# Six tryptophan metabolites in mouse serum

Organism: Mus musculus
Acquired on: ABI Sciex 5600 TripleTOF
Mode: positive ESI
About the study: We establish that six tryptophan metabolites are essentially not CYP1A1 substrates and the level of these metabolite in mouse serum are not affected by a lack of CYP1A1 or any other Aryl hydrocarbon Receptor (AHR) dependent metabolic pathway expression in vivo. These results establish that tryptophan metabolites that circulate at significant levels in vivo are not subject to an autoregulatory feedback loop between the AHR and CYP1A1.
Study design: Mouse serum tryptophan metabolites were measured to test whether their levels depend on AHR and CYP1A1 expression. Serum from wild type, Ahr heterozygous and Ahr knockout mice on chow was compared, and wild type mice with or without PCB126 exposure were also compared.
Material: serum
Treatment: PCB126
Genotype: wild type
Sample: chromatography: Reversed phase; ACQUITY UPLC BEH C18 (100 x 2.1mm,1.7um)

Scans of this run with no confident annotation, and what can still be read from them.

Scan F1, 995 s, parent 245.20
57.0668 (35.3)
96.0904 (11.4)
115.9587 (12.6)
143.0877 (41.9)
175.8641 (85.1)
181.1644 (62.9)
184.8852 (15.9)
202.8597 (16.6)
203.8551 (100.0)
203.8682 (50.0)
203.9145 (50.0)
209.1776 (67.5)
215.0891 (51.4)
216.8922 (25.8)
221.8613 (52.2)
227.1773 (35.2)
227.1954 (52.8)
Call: Reads as inorganic or metal-containing ion. This scan alone may not settle the call. Confidence 0.78.

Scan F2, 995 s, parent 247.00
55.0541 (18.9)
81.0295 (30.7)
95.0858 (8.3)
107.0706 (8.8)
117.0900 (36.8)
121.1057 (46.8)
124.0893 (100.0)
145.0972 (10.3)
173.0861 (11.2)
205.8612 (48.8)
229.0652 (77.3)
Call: Reads as inorganic or metal-containing ion. This scan alone may not settle the call. Confidence 0.78.

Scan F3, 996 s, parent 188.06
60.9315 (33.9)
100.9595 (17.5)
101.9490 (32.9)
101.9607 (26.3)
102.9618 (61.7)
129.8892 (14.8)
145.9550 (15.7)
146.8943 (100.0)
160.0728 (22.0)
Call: Reads as inorganic or metal-containing ion. Confidence 0.80.

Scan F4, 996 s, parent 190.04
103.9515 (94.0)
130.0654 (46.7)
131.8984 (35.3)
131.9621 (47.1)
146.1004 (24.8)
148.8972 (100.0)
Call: Reads as inorganic or metal-containing ion. This scan alone may not settle the call. Confidence 0.78.

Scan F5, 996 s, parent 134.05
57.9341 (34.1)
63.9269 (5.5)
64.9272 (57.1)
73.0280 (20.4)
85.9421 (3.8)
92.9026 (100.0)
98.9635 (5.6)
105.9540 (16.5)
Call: Reads as inorganic or metal-containing ion. Confidence 0.80.

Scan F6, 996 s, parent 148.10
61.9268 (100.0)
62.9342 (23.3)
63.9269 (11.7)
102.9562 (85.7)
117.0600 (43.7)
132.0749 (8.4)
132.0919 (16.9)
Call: Reads as inorganic or metal-containing ion. Confidence 0.80.

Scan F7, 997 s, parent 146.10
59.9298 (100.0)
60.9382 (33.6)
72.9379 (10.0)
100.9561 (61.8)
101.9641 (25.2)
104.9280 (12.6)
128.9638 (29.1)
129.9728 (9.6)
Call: Reads as inorganic or metal-containing ion. Confidence 0.80.

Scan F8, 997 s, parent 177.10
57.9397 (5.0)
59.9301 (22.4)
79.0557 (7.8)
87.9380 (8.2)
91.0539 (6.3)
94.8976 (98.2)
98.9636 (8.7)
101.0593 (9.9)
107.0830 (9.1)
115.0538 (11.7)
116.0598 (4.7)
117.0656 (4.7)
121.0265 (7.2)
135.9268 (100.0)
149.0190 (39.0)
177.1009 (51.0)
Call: Unknown.

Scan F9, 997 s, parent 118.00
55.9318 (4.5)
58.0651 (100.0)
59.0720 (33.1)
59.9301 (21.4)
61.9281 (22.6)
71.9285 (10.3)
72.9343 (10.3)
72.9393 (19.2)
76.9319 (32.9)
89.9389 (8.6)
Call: Reads as inorganic or metal-containing ion. This scan alone may not settle the call. Confidence 0.78.

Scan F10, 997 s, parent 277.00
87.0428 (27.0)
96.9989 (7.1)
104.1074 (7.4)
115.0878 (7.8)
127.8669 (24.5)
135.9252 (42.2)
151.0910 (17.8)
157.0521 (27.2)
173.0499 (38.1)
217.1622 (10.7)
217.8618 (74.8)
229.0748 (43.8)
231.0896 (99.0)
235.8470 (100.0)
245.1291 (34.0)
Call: Reads as inorganic or metal-containing ion. This scan alone may not settle the call. Confidence 0.78.

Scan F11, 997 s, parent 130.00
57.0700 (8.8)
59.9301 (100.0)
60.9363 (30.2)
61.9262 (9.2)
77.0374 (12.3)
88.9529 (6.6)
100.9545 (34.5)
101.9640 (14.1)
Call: Reads as inorganic or metal-containing ion. Confidence 0.80.

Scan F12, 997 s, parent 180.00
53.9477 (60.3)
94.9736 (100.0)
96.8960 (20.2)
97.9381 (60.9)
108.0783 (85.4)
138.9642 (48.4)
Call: Reads as inorganic or metal-containing ion. Confidence 0.80.

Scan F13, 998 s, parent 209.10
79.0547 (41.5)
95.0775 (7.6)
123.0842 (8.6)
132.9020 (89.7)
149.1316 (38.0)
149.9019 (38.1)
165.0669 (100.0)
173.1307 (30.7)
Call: Reads as inorganic or metal-containing ion. This scan alone may not settle the call. Confidence 0.78.

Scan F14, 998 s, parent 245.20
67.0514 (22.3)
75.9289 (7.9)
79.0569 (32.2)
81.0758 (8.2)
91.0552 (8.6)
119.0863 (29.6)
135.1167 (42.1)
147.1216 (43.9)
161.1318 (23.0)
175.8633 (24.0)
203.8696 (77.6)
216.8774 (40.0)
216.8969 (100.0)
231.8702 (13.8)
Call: Reads as inorganic or metal-containing ion. This scan alone may not settle the call. Confidence 0.78.

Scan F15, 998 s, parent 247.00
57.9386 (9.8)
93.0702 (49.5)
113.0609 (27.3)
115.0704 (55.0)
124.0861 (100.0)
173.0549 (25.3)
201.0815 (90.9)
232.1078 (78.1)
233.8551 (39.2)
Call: Reads as inorganic or metal-containing ion. This scan alone may not settle the call. Confidence 0.78.

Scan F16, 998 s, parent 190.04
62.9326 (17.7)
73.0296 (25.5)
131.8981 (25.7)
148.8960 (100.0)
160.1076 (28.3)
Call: Reads as inorganic or metal-containing ion. This scan alone may not settle the call. Confidence 0.78.
